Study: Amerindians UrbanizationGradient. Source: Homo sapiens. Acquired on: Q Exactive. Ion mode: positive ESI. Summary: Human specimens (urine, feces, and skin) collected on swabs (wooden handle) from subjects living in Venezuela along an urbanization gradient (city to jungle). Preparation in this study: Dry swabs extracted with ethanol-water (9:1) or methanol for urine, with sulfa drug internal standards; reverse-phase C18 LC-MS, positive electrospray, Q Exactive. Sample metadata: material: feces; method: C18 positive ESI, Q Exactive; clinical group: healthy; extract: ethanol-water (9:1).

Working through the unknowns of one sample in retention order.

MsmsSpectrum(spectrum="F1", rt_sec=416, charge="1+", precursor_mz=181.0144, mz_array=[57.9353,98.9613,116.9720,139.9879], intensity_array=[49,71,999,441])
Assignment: Likely inorganic or metal-containing ion. Estimated probability 0.80.

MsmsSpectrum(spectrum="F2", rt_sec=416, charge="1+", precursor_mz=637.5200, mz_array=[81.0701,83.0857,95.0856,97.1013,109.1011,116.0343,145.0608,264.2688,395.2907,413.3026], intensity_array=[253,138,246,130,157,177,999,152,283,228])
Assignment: Small ions: 116.0343 C4H6NO3+, 109.1011 C8H13+, 97.1013 C7H13+, 95.0856 C7H11+, 83.0857 C6H11+, 81.0701 C6H9+.

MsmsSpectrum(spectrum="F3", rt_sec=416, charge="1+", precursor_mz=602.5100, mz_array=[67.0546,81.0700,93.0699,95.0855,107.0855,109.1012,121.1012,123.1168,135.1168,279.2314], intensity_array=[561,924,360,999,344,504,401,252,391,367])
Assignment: Candidate ion formulas, none certain: C38H68NO4+ 0.33. Small ions: 123.1168 C9H15+, 109.1012 C8H13+, 107.0855 C8H11+, 95.0855 C7H11+, 93.0699 C7H9+, 81.0700 C6H9+, 67.0546 C5H7+.

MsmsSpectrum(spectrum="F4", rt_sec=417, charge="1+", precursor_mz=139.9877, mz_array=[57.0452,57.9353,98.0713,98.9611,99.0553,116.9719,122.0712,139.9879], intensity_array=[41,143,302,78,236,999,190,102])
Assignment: Likely inorganic or metal-containing ion. A better scan would help confirm this. Estimated probability 0.78.

MsmsSpectrum(spectrum="F5", rt_sec=417, charge="1+", precursor_mz=388.3558, mz_array=[81.0701,95.0856,97.0649,98.0682,99.0694,109.0648,110.0681,111.0707,369.3432,388.3574], intensity_array=[90,106,952,615,111,886,665,161,150,999], annotation=["C6H9+","C7H11+","C6H9O+","","","C7H9O+","","","","precursor"])
Assignment: Tentative composition C26H46NO+. A better scan would help confirm this. Estimated probability 0.69.

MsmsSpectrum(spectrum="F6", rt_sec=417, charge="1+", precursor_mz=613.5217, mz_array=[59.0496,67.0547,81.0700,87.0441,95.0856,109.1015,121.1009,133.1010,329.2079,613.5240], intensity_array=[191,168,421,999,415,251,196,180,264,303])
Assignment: Candidate ion formulas, none certain: C40H69O4+ 0.32. Small ions: 109.1015 C8H13+, 95.0856 C7H11+, 87.0441 C4H7O2+, 81.0700 C6H9+, 67.0547 C5H7+, 59.0496 C3H7O+.

MsmsSpectrum(spectrum="F7", rt_sec=418, charge="1+", precursor_mz=568.4900, mz_array=[81.0701,83.0857,95.0856,99.0442,224.2374,236.2372,264.2678,265.2714,282.2788,550.5192], intensity_array=[194,97,177,107,228,999,160,114,111,231], annotation=["C6H9+","C6H11+","C7H11+","C5H7O2+","C15H30N+","C16H30N+","C18H34N+","","C18H36NO+",""])
Assignment: Tentative composition C34H66NO5+. Estimated probability 0.69.

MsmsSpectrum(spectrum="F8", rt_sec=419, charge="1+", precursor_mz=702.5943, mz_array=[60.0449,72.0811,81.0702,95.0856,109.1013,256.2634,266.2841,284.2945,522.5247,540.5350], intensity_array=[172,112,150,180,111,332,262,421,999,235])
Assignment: Candidate ion formulas, none certain: C44H81NO3P+ 0.10. Small ions: 109.1013 C8H13+, 95.0856 C7H11+, 81.0702 C6H9+, 72.0811 C4H10N+, 60.0449 C2H6NO+.

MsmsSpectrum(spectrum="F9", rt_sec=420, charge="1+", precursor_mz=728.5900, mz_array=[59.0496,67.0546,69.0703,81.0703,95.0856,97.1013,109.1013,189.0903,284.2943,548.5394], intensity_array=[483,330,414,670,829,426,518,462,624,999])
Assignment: Candidate ion formulas, none certain: C42H83NO6P+ 0.25. Small ions: 109.1013 C8H13+, 97.1013 C7H13+, 95.0856 C7H11+, 81.0703 C6H9+, 69.0703 C5H9+, 67.0546 C5H7+, 59.0496 C3H7O+.

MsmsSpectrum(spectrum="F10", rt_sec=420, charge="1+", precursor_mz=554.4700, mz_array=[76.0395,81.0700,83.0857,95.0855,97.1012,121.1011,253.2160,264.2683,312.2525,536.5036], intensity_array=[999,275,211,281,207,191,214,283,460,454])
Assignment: Small ions: 97.1012 C7H13+, 95.0855 C7H11+, 83.0857 C6H11+, 81.0700 C6H9+, 76.0395 C2H6NO2+.

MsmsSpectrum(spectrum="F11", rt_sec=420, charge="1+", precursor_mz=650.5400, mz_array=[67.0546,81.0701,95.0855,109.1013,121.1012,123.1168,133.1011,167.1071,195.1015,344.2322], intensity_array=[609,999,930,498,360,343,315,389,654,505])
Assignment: Small ions: 123.1168 C9H15+, 109.1013 C8H13+, 95.0855 C7H11+, 81.0701 C6H9+, 67.0546 C5H7+.

MsmsSpectrum(spectrum="F12", rt_sec=421, charge="1+", precursor_mz=447.3863, mz_array=[57.0704,107.0854,135.0804,139.0755,163.0754,165.0911,181.0860,205.1225,429.3729,447.3915], intensity_array=[51,55,300,40,187,999,64,41,176,68], annotation=["C4H9+","C8H11+","C9H11O+","C8H11O2+","C10H11O2+","C10H13O2+","C10H13O3+","C13H17O2+","C29H49O2+",""])
Assignment: [M+H]+ of C29H50O3; a weak lead is Tocopherylquinone, CC1=C(C)C(=O)C(CCC(C)(O)CCCC(C)CCCC(C)CCCC(C)C)=C(C)C1=O or something close to it. Estimated probability 0.50.
Chance of each structure for C29H50O3 [M+H]+: Tocopherylquinone, CC1=C(C)C(=O)C(CCC(C)(O)CCCC(C)CCCC(C)CCCC(C)C)=C(C)C1=O 50% | CC1=C(C)C(=O)C2(CCC(C)CCCC(C)CCCC(C)CCCC(C)C)OC2(C)C1=O 6% | CC1=C(C)C2=C(CCC(C)(CCCC(C)CCCC(C)CCCC(C)C)O2)C(C)(O)C1=O 6% | Cc1c(O)c(C)c2c(c1CO)OC(C)(CCCC(C)CCCC(C)CCCC(C)C)CC2 5% | CC1=C(C)C(C)(O)C(=O)C2=C1OC(C)(CCCC(C)CCCC(C)CCCC(C)C)CC2 4% | none of these 29%

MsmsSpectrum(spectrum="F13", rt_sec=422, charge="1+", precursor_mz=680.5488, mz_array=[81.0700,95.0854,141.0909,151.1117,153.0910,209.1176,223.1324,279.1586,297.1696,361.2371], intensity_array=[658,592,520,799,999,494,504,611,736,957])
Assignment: Candidate ion formulas, none certain: C40H74NO7+ 0.25. Small ions: 95.0854 C7H11+, 81.0700 C6H9+.

MsmsSpectrum(spectrum="F14", rt_sec=423, charge="1+", precursor_mz=655.5237, mz_array=[60.0449,83.0857,95.0856,97.1012,106.0499,145.0609,251.2368,280.2632,308.2578,395.2907], intensity_array=[255,188,189,221,666,999,630,319,516,223], annotation=["C2H6NO+","C6H11+","C7H11+","C7H13+","C3H8NO3+","C5H9N2O3+","C17H31O+","C18H34NO+","C19H34NO2+","C22H39N2O4+"])
Assignment: C37H71N2O7+; most likely C37H70N2O7 as [M+H]+. No structure assigned. Estimated probability 1.00.
Chance of each structure for C37H70N2O7 [M+H]+: CC(C)CCCCCCCCCCCC(=O)OC(CCCCCCCCCCCC(C)C)CC(=O)NCC(=O)NC(CO)C(=O)O 30% | NAGlySer 15:0/17:0, CCCCCCCCCCCCCCC(=O)OC(CCCCCCCC)CCCCCCCC(=O)NCC(=O)NC(CO)C(=O)O 3% | none of these 67%

MsmsSpectrum(spectrum="F15", rt_sec=423, charge="1+", precursor_mz=409.3446, mz_array=[55.0548,57.0704,69.0702,81.0700,83.0857,95.0857,97.1012,109.1013,137.1324,409.3454], intensity_array=[126,123,189,183,575,122,94,88,85,999], annotation=["C4H7+","C4H9+","C5H9+","C6H9+","C6H11+","C7H11+","C7H13+","C8H13+","C10H17+","precursor"])
Assignment: C29H45O+; most likely C29H44O as [M+H]+. No structure assigned. Likely class: Steroids and steroid derivatives. Estimated probability 0.78.
Chance of each structure: CCC(C=CC(C)C1CCC2C3C=CC4=CC(=O)CCC4(C)C3CCC12C)C(C)C as [M+H]+ (in silico) 17% | 6-Hydroxystigmasta-4,22-dien-3-one, CCC(C=CC(C)C1CCC2C3CC(O)C4=CC(=O)CCC4(C)C3CCC12C)C(C)C as [M+H-H2O]+ 6% | none of these 77%

MsmsSpectrum(spectrum="F16", rt_sec=423, charge="1+", precursor_mz=594.5077, mz_array=[81.0700,142.9386,180.1019,262.2526,303.1701,309.3257,310.3081,311.3132,327.3369,345.1795], intensity_array=[185,219,528,999,242,250,690,243,175,182], annotation=["C6H9+","","C10H14NO2+","C18H32N+","","","","","",""])
Assignment: Tentative composition C36H68NO5+. Estimated probability 0.83.

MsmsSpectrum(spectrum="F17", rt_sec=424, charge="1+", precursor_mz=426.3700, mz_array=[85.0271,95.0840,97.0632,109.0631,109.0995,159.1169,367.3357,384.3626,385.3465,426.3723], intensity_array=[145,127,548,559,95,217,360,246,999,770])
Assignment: Small ions: 159.1169 C12H15+.

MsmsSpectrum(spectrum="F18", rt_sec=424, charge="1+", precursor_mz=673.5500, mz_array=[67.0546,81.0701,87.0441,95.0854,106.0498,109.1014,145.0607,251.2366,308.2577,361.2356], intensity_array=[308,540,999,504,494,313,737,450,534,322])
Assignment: Candidate ion formulas, none certain: C41H73N2O5+ 0.17. Small ions: 145.0607 C5H9N2O3+, 109.1014 C8H13+, 106.0498 C3H8NO3+, 95.0854 C7H11+, 87.0441 C4H7O2+, 81.0701 C6H9+, 67.0546 C5H7+.

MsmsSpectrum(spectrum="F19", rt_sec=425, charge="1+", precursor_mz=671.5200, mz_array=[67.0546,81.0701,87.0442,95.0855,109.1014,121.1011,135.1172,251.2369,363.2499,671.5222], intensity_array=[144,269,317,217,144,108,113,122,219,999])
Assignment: Candidate ion formulas, none certain: C37H71N2O8+ 0.12. Small ions: 109.1014 C8H13+, 95.0855 C7H11+, 87.0442 C4H7O2+, 81.0701 C6H9+, 67.0546 C5H7+.

MsmsSpectrum(spectrum="F20", rt_sec=425, charge="1+", precursor_mz=388.3600, mz_array=[81.0701,95.0856,109.1012,121.1012,135.1168,147.1168,161.1325,369.3516,370.3550,388.3577], intensity_array=[244,268,243,150,261,253,213,322,185,999], annotation=["C6H9+","C7H11+","C8H13+","","","C11H15+","C12H17+","","","precursor"])
Assignment: Tentative composition C26H46NO+. Estimated probability 0.76.

MsmsSpectrum(spectrum="F21", rt_sec=426, charge="1+", precursor_mz=565.5700, mz_array=[264.2681,281.2947,282.2784,283.2818,299.3049,309.3259,310.3095,311.3137,327.3370,565.5687], intensity_array=[92,313,999,57,240,277,947,69,209,91], annotation=["C18H34N+","C18H37N2+","C18H36NO+","","C18H39N2O+","C20H41N2+","C20H40NO+","","C20H43N2O+","precursor"])
Assignment: [M+H]+ of C36H72N2O2; probably N-[2-(hexadecanoylamino)ethyl]octadecanamide, CCCCCCCCCCCCCCCCCC(=O)NCCNC(=O)CCCCCCCCCCCCCCC or a near isomer. Likely class: Fatty Acyls. Estimated probability 0.73.
Chance of each structure for C36H72N2O2 [M+H]+: N-[2-(hexadecanoylamino)ethyl]octadecanamide, CCCCCCCCCCCCCCCCCC(=O)NCCNC(=O)CCCCCCCCCCCCCCC 73% | none of these 27%

MsmsSpectrum(spectrum="F22", rt_sec=426, charge="1+", precursor_mz=627.4900, mz_array=[81.0701,83.0857,95.0855,109.1013,223.1306,321.2400,329.2442,347.2564,349.2717,627.4958], intensity_array=[90,41,89,48,95,134,49,52,220,999], annotation=["C6H9+","C6H11+","C7H11+","C8H13+","C11H20NaO3+","C18H34NaO3+","C20H34NaO2+","","","precursor"])
Assignment: C38H68NaO5+; most likely C38H68O5 as [M+Na]+. No structure assigned. Estimated probability 0.77.

MsmsSpectrum(spectrum="F23", rt_sec=427, charge="1+", precursor_mz=605.5200, mz_array=[67.0546,69.0702,81.0700,83.0857,93.0699,95.0855,109.1012,121.1012,123.1168,279.2314], intensity_array=[618,255,999,246,240,994,566,256,362,274], annotation=["C5H7+","C5H9+","C6H9+","C6H11+","C7H9+","C7H11+","C8H13+","","C9H15+",""])
Assignment: Tentative composition C35H70N2NaO4+. This ion alone may not settle the call. Estimated probability 0.56.

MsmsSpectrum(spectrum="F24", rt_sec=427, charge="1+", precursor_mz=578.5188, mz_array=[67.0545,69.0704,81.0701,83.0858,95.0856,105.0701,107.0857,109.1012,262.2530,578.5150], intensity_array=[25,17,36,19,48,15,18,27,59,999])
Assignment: Small ions: 109.1012 C8H13+, 107.0857 C8H11+, 105.0701 C8H9+, 95.0856 C7H11+, 83.0858 C6H11+, 81.0701 C6H9+, 69.0704 C5H9+, 67.0545 C5H7+.

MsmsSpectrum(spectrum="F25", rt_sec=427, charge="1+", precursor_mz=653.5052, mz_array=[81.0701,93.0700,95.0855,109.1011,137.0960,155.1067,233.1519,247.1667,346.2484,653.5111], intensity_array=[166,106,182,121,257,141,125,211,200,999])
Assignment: Small ions: 109.1011 C8H13+, 95.0855 C7H11+, 93.0700 C7H9+, 81.0701 C6H9+.

MsmsSpectrum(spectrum="F26", rt_sec=428, charge="1+", precursor_mz=568.5340, mz_array=[81.0700,95.0855,99.0440,175.1117,193.1222,211.1328,252.2683,264.2682,267.2314,550.5189], intensity_array=[141,155,283,154,185,201,195,999,149,301], annotation=["C6H9+","C7H11+","C5H7O2+","C12H15O+","C12H17O2+","C12H19O3+","C17H34N+","C18H34N+","C17H31O2+","C35H68NO3+"])
Assignment: C35H70NO4+; most likely C35H69NO4 as [M+H]+. No structure assigned. Estimated probability 0.98.

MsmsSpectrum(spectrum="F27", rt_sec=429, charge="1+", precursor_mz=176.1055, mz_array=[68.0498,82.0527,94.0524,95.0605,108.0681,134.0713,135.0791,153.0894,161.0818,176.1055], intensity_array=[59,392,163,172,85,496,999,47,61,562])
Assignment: Small ions: 68.0498 C4H6N+.

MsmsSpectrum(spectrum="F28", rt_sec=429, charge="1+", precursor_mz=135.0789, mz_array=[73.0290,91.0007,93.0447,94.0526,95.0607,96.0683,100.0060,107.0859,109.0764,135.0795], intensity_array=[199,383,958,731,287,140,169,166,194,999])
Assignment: Small ions: 107.0859 C8H11+, 95.0607 C5H7N2+, 93.0447 C5H5N2+, 73.0290 C3H5O2+.

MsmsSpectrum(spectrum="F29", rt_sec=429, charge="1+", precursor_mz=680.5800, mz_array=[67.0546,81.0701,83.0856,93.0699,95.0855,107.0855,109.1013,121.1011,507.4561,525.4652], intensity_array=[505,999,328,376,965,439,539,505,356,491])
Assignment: Small ions: 109.1013 C8H13+, 107.0855 C8H11+, 95.0855 C7H11+, 93.0699 C7H9+, 83.0856 C6H11+, 81.0701 C6H9+, 67.0546 C5H7+.

MsmsSpectrum(spectrum="F30", rt_sec=430, charge="1+", precursor_mz=369.3266, mz_array=[81.0700,86.0965,95.0856,109.1012,135.1167,147.1169,173.1074,187.1229,352.3575,369.3278], intensity_array=[50,291,57,48,52,56,42,184,57,999], annotation=["C6H9+","C5H12N+","C7H11+","C8H13+","","C11H15+","C11H13N2+","C12H15N2+","","precursor"])
Assignment: Tentative composition C25H41N2+. A better scan would help confirm this. Estimated probability 0.52.

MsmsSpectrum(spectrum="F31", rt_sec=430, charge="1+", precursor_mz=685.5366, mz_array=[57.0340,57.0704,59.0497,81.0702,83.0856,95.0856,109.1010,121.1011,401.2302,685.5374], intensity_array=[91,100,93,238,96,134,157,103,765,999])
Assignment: Candidate ion formulas, none certain: C43H73O6+ 0.21. Small ions: 109.1010 C8H13+, 95.0856 C7H11+, 83.0856 C6H11+, 81.0702 C6H9+, 59.0497 C3H7O+, 57.0704 C4H9+, 57.0340 C3H5O+.

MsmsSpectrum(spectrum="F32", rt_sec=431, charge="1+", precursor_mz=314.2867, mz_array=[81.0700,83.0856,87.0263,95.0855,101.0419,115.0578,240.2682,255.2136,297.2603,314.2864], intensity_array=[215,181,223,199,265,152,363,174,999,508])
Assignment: Candidate ion formulas, none certain: C19H40NS+ 0.48. Neutral losses: NH3 to 297.2603, C3H9N to 255.2136. Small ions: 95.0855 C7H11+, 83.0856 C6H11+, 81.0700 C6H9+.

MsmsSpectrum(spectrum="F33", rt_sec=432, charge="1+", precursor_mz=399.3622, mz_array=[81.0701,83.0493,95.0855,97.0648,97.1010,109.0648,109.1012,123.0803,381.3525,399.3627], intensity_array=[67,67,90,941,53,999,59,80,100,811], annotation=["C6H9+","C5H7O+","C7H11+","C6H9O+","C7H13+","C7H9O+","C8H13+","C8H11O+","C28H45+","precursor"])
Assignment: Tentatively campest-4-en-3-one, CC(C)C(C)CCC(C)C1CCC2C3CCC4=CC(=O)CCC4(C)C3CCC12C (C28H46O, [M+H]+). Estimated probability 0.70.
Chance of each structure for C28H46O [M+H]+: campest-4-en-3-one, CC(C)C(C)CCC(C)C1CCC2C3CCC4=CC(=O)CCC4(C)C3CCC12C 70% | CCC(C)CCCC(C)C1CCC2C3CCC4=CC(=O)CCC4(C)C3CCC12C 3% | none of these 27%

MsmsSpectrum(spectrum="F34", rt_sec=432, charge="1+", precursor_mz=622.5397, mz_array=[67.0546,69.0702,81.0701,95.0855,99.0440,109.1012,123.1167,137.1325,279.2315,307.2625], intensity_array=[523,231,902,999,236,554,340,248,336,248], annotation=["C5H7+","C5H9+","C6H9+","C7H11+","C5H7O2+","C8H13+","C9H15+","C10H17+","C18H31O2+","C20H35O2+"])
Assignment: Tentative composition C38H72NO5+.
